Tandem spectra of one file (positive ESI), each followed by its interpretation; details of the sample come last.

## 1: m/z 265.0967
206.083 = 100.0 "C14H10N2+•"
265.097 = 76.6 "precursor"
247.086 = 37.9 "C16H11N2O+ (loss of H2O)"
219.091 = 25.7 "C15H11N2+ (loss of CH2O2)"
207.089 = 25.6
185.071 = 12.2 "C11H9N2O+ (loss of C5H4O)"
167.060 = 11.6 "C11H7N2+ (*c1nccc2c1[nH]c1ccccc12)"
248.092 = 8.7
235.085 = 8.7 "C15H11N2O+ (loss of CH2O)"
220.095 = 5.7
208.095 = 4.6
205.076 = 3.2
ID: [M+H]+ of C16H12N2O2, probably Perlolyrine, OCc1ccc(-c2nccc3c2[nH]c2ccccc23)o1. Estimated probability 0.74. tR 3.9 min.
Structure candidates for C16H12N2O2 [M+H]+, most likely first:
Perlolyrine, OCc1ccc(-c2nccc3c2[nH]c2ccccc23)o1, p=74%
something else, p=26%

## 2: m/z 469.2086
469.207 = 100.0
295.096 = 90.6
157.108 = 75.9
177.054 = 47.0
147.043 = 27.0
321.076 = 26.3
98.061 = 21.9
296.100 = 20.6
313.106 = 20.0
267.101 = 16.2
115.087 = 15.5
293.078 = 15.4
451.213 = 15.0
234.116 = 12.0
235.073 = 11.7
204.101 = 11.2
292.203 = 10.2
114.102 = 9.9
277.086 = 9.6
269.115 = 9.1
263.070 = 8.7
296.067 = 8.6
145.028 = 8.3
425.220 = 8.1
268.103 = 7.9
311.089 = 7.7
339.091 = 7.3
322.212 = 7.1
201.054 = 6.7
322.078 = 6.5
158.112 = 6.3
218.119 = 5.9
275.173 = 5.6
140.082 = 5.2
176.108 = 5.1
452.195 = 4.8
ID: Likely calcium adduct ion: CaC18H36N3O7Na+. Estimated probability 0.50. tR 3.9 min.

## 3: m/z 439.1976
265.085 = 100.0 "C17H13O3+"
439.197 = 77.4 "precursor"
291.066 = 35.9 "C18H11O4+"
157.107 = 33.5 "C6H13N4O+"
237.090 = 24.4 "C16H13O2+"
98.061 = 21.7 "C5H8NO+"
247.075 = 18.2 "C17H11O2+"
266.089 = 16.9
283.097 = 16.5 "C17H15O4+"
263.067 = 13.4 "C12H11N2O5+"
115.086 = 12.3 "C5H11N2O+"
421.184 = 11.0 "C23H25N4O4+ (loss of H2O)"
292.069 = 8.3
219.079 = 7.5
239.105 = 7.5
114.102 = 7.4 "C5H12N3+"
253.084 = 6.9
395.205 = 6.6 "C22H27N4O3+ (loss of CO2)"
176.107 = 6.6 "C11H14NO+"
209.096 = 5.6 "C15H13O+"
86.097 = 5.1 "C5H12N+"
404.160 = 5.0 "C23H22N3O4+ (loss of H2O + NH3)"
422.192 = 5.0
281.082 = 4.7 "C17H13O4+"
145.064 = 4.2 "C10H9O+"
236.092 = 4.0
158.109 = 3.3
171.046 = 3.3
317.161 = 3.1
136.076 = 3.1
129.101 = 2.9
254.090 = 2.6
309.076 = 2.6
143.050 = 2.6
ID: Tentatively NC(N)=NCCCCNC(=O)C1c2cc(C=CC(=O)O)ccc2OC1c1ccc(O)cc1 or a related isomer (C23H26N4O5, [M+H]+). Estimated probability 0.51. tR 4.0 min.
Structure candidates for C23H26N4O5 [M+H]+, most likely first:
NC(N)=NCCCCNC(=O)C1c2cc(C=CC(=O)O)ccc2OC1c1ccc(O)cc1, p=38%
NC(N)=NCCCCNC(=O)C=Cc1ccc2c(c1)C(C(=O)O)C(c1ccc(O)cc1)O2, p=7%
N=C(N)NCCCCNC(=O)C1C(=Cc2ccc(O)cc2)C(=O)OC1c1ccc(O)cc1 (in silico), p=3%
something else, p=52%

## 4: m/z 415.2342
302.151 = 100.0 "C16H20N3O3+"
188.071 = 31.6 "C11H10NO2+"
303.152 = 20.7
205.097 = 18.1 "C11H13N2O2+"
183.149 = 14.2 "C10H19N2O+"
70.067 = 11.9
245.070 = 8.9
263.079 = 8.2 "C11H11N4O4+"
211.144 = 8.1 "C11H19N2O2+"
413.213 = 6.7
273.121 = 5.3
86.094 = 5.2
146.058 = 5.1
137.059 = 4.7 "C8H9O2+"
227.059 = 4.4
246.075 = 3.8
ID: Tentatively CCC(C)C(N)C(=O)N1CCCC1C(=O)NC(Cc1c[nH]c2ccccc12)C(=O)O or a related isomer (C22H30N4O4, [M+H]+). Estimated probability 0.52. tR 4.0 min.
Structure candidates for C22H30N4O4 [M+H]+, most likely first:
CCC(C)C(N)C(=O)N1CCCC1C(=O)NC(Cc1c[nH]c2ccccc12)C(=O)O, p=24%
CC(C)CC(N)C(=O)N1CCCC1C(=O)NC(Cc1c[nH]c2ccccc12)C(=O)O, p=16%
something else, p=60%

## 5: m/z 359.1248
327.098 = 100.0 "C17H15N2O5+ (loss of CH4O)"
299.102 = 86.5 "C16H15N2O4+ (loss of C2H4O2)"
281.092 = 31.8 "C16H13N2O3+ (loss of C2H6O3)"
251.081 = 23.7 "C15H11N2O2+"
309.086 = 23.7 "C17H13N2O4+ (loss of CH6O2)"
328.099 = 17.7
217.121 = 15.0 "C14H17O2+"
213.067 = 14.1 "C12H9N2O2+"
263.081 = 13.9 "C16H11N2O2+ (loss of C2H8O4)"
195.056 = 13.0 "C12H7N2O+"
300.108 = 12.7
283.072 = 12.1 "C15H11N2O4+ (loss of C3H8O2)"
225.067 = 10.0 "C13H9N2O2+"
265.060 = 9.8 "C15H9N2O3+ (loss of C3H10O3)"
235.085 = 9.2 "C15H11N2O+"
237.067 = 8.1 "C14H9N2O2+"
291.077 = 7.3 "C17H11N2O3+ (loss of CH8O3)"
255.075 = 6.5 "C14H11N2O3+"
216.124 = 6.4
202.110 = 6.4
222.082 = 6.3
282.098 = 6.0
199.113 = 5.7 "C14H15O+"
329.102 = 5.4
233.071 = 4.8 "C15H9N2O+"
221.073 = 4.1
182.062 = 3.9
205.076 = 3.8
226.068 = 3.8
143.096 = 3.6
131.048 = 3.4
208.065 = 3.3
149.129 = 3.3
183.055 = 3.3
193.078 = 3.1
214.085 = 3.1
ID: Likely formula C18H18N2O6 ([M+H]+, ion C18H19N2O6+). A better scan would help confirm this. Estimated probability 0.89. tR 4.0 min.

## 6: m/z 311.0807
156.076 = 100.0 "C6H10N3O2+ (*Nc1cc(OC)nc(OC)n1)"
108.044 = 38.6 "C6H6NO+"
156.011 = 35.3 "C6H6NO2S+ (*S(=O)(=O)c1ccc(N)cc1)"
311.080 = 16.2 "precursor"
154.060 = 12.6
245.103 = 10.4 "C12H13N4O2+ (loss of H2O2S)"
92.050 = 9.3 "C6H6N+ (*c1ccc(N)cc1)"
173.057 = 7.9
155.068 = 7.3
218.022 = 6.9 "C6H8N3O4S+ (*S(=O)(=O)Nc1cc(OC)nc(OC)n1)"
157.079 = 6.1
127.049 = 4.6 "C5H7N2O2+"
230.080 = 4.4
141.052 = 4.0
157.048 = 3.6
109.048 = 2.4
110.060 = 2.3
ID: [M+H]+ of C12H14N4O4S, probably Sulfadimethoxine, COc1cc(NS(=O)(=O)c2ccc(N)cc2)nc(OC)n1. Class: Benzene and substituted derivatives. Estimated probability 0.79. tR 4.3 min.
Structure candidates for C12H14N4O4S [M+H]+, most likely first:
Sulfadimethoxine, COc1cc(NS(=O)(=O)c2ccc(N)cc2)nc(OC)n1, p=79%
sulphamoprine, COc1cc(OC)nc(NS(=O)(=O)c2ccc(N)cc2)n1, p=9%
Sulfadoxine, COc1ncnc(NS(=O)(=O)c2ccc(N)cc2)c1OC, p=5%
something else, p=7%

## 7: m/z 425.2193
295.096 = 100.0 "C18H15O4+"
425.216 = 27.1 "precursor"
263.071 = 19.8 "C17H11O3+"
267.101 = 16.8 "C17H15O3+"
296.096 = 14.1
235.073 = 13.9 "C14H9N3O+•"
277.085 = 12.5 "C18H13O3+"
207.080 = 8.1 "C15H11O+"
149.012 = 7.4
131.130 = 6.6
202.106 = 5.3 "C9H16NO4+"
253.088 = 4.8
264.074 = 4.6
245.064 = 4.2
366.166 = 4.1
236.084 = 4.0
278.092 = 3.7
201.051 = 3.6
250.097 = 3.4
268.107 = 3.4
252.076 = 3.3
143.090 = 3.3
297.103 = 3.1
423.167 = 3.1
114.103 = 3.0
217.063 = 2.9
ID: Likely formula C23H28N4O4 ([M+H]+, ion C23H29N4O4+). A better scan would help confirm this. Estimated probability 0.73. tR 4.4 min.

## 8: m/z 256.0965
182.096 = 100.0 "C13H12N+ (loss of C2H2O3)"
165.069 = 35.2 "C13H9+ (loss of C2H5NO3)"
210.091 = 33.7 "C14H12NO+ (loss of CH2O2)"
180.081 = 33.5 "C13H10N+ (loss of C2H4O3)"
167.073 = 21.0 "C12H9N+•"
228.101 = 15.8 "C14H14NO2+ (loss of CO)"
115.054 = 15.1 "C9H7+"
181.087 = 9.7
183.102 = 8.6
155.083 = 5.9
166.073 = 5.2
168.075 = 4.8
211.096 = 3.5
103.056 = 3.4
229.103 = 3.2
192.081 = 2.9
184.110 = 2.5
141.072 = 2.5
200.103 = 2.3
107.049 = 2.1
117.069 = 2.0
ID: [M+H]+ of C15H13NO3; best candidate, uncertain: O=Cc1ccc2n1C(Cc1ccccc1)C(=O)OC2. Estimated probability 0.63. tR 4.5 min.
Structure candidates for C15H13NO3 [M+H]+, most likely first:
O=Cc1ccc2n1C(Cc1ccccc1)C(=O)OC2, p=63%
O=C(O)Cc1cc2c([nH]1)C(=O)c1ccccc1CC2, p=4%
something else, p=33%

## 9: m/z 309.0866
263.081 = 100.0 "C16H11N2O2+ (loss of CH2O2)"
206.083 = 18.3 "C14H10N2+•"
264.084 = 17.8
281.091 = 10.9 "C16H13N2O3+ (loss of CO)"
207.090 = 8.7
235.086 = 8.3 "C15H11N2O+ (loss of C2H2O3)"
205.075 = 5.4 "C14H9N2+"
309.086 = 4.7 "precursor"
234.078 = 3.9
180.080 = 3.5
217.075 = 2.9
232.063 = 2.5
ID: [M+H]+ of C17H12N2O4, probably Flazin, O=C(O)c1cc2c([nH]c3ccccc32)c(-c2ccc(CO)o2)n1. Class: Harmala alkaloids. Estimated probability 0.81. tR 4.5 min.
Structure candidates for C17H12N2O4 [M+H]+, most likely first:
Flazin, O=C(O)c1cc2c([nH]c3ccccc32)c(-c2ccc(CO)o2)n1, p=81%
something else, p=19%

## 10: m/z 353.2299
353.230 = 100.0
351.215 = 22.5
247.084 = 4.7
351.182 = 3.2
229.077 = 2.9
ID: Best ion formula, uncertain: C18H34NaO5+. tR 5.2 min.

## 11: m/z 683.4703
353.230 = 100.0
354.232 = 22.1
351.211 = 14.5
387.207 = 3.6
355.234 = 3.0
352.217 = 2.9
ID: Best ion formula, uncertain: C36H68NaO10+. Estimated probability 0.52. tR 5.2 min.

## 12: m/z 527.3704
425.318 = 100.0 "C27H41N2O2+"
426.320 = 34.0
455.328 = 19.6 "C28H43N2O3+ (loss of H8O4)"
150.092 = 18.9 "C9H12NO+"
330.279 = 17.9 "C22H36NO+"
509.362 = 16.5 "C28H49N2O6+ (loss of H2O)"
175.149 = 15.9
491.352 = 11.8
259.212 = 9.9
347.306 = 9.9 "C22H39N2O+"
473.337 = 8.5 "C28H45N2O4+ (loss of 3 H2O)"
437.314 = 7.5 "C28H41N2O2+ (loss of H10O5)"
241.195 = 7.2 "C18H25+"
427.318 = 7.1 "C23H43N2O5+"
474.340 = 7.1 "C25H48NO7+ (loss of C3H3N)"
492.357 = 6.8
456.326 = 6.1
510.359 = 6.0
180.100 = 5.8
119.085 = 5.4 "C9H11+"
70.067 = 5.2
438.314 = 5.0
328.266 = 5.0
131.086 = 4.9 "C10H11+"
ID: Likely formula C28H50N2O7 ([M+H]+, ion C28H51N2O7+). Estimated probability 0.85. tR 5.4 min.

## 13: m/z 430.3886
311.296 = 100.0 "C20H39O2+"
312.297 = 19.7
430.389 = 12.3 "precursor"
313.312 = 3.0
ID: Tentatively bis(2-hydroxyethyl)-methyl-(2-octadecanoyloxyethyl)azanium, CCCCCCCCCCCCCCCCCC(=O)OCC[N+](C)(CCO)CCO or a related isomer (C25H52NO4, [M]+). Estimated probability 0.62. tR 8.0 min.
Structure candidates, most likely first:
bis(2-hydroxyethyl)-methyl-(2-octadecanoyloxyethyl)azanium, CCCCCCCCCCCCCCCCCC(=O)OCC[N+](C)(CCO)CCO as [M]+, p=62%
2-(2-prop-2-enoxyethoxy)ethyl octadecanoate, C=CCOCCOCCOC(=O)CCCCCCCCCCCCCCCCC as [M+NH4]+, p=4%
2-[2-[2-(methylamino)ethoxy]ethoxy]ethyl octadecanoate, CCCCCCCCCCCCCCCCCC(=O)OCCOCCOCCNC as [M+H]+, p=3%
something else, p=31%

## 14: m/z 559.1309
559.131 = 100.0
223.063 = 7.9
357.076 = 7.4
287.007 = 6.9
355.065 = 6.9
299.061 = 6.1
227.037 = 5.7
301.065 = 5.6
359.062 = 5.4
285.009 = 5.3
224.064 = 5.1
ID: Likely siloxane background ion. A better scan would help confirm this. Estimated probability 0.93. tR 8.9 min.

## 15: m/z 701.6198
384.327 = 100.0 "C26H42NO+"
401.353 = 43.1 "C26H45N2O+"
665.598 = 29.5 "C44H77N2O2+ (loss of 2 H2O)"
385.330 = 27.5
666.602 = 15.5 "C44H78N2O2+•"
402.358 = 13.0
355.300 = 8.8 "C25H39O+"
667.603 = 4.2
386.333 = 3.6
105.070 = 3.4
131.086 = 3.3
367.299 = 2.6
356.303 = 2.4
ID: Best ion formula, uncertain: C44H81N2O4+. Class: Fatty Acyls. Estimated probability 0.67. tR 9.6 min.
Structure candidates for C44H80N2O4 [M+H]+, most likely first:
CCCCCCC(O)CCCCCCCCCCC(=O)NCc1cccc(CNC(=O)CCCCCCCCCCC(O)CCCCCC)c1, p=28%
CCCCCCC(O)CCCCCCCCCCC(=O)NCc1ccc(CNC(=O)CCCCCCCCCCC(O)CCCCCC)cc1, p=17%
CCCCCCCC(O)CCCCCCCCCC(=O)NCc1cccc(CNC(=O)CCCCCCCCCC(O)CCCCCCC)c1, p=3%
something else, p=52%

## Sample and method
Source given for the study: food metagenome
MS platform: maXis
Study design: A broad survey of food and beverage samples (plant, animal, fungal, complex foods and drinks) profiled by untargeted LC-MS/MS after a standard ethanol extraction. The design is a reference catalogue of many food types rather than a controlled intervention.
Setting: liquid
Extract: ethanol-water (9:1)
Food category: beverage_alcoholic
Material: beverage
Method: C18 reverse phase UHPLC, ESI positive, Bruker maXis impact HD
Project: GFOP - Food - Beverage - Data set 1
MassIVE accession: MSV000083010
